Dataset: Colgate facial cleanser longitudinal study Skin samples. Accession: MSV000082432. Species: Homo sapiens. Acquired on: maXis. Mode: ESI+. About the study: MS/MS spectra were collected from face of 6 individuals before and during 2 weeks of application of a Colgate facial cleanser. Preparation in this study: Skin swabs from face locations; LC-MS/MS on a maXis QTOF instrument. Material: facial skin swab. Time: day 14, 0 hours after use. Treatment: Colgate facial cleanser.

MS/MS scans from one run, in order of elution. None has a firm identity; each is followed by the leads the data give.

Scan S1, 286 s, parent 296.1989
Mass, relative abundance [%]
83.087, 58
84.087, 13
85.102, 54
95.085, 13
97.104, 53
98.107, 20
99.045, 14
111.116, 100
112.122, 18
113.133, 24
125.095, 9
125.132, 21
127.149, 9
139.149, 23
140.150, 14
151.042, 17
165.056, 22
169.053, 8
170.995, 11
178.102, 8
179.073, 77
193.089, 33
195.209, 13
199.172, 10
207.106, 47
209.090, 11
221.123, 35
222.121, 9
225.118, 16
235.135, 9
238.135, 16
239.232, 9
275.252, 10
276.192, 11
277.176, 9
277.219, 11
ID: Precursor loses HF to 276.192. By mass alone: 139.149 C10H19+, 125.132 C9H17+, 113.133 C8H17+, 111.116 C8H15+, 99.045 C5H7O2+, 95.085 C7H11+, 85.102 C6H13+. No formula scored well. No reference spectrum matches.

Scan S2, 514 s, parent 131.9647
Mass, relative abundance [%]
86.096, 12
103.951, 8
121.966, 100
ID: Reads as inorganic or metal-containing ion. Confidence 0.80.

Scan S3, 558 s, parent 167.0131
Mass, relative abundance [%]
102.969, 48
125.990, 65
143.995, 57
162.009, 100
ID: Reads as inorganic or metal-containing ion. This scan alone may not settle the call. Confidence 0.71.

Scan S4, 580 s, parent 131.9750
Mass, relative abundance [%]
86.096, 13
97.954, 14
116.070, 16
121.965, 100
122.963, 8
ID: No formula scored well. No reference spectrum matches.
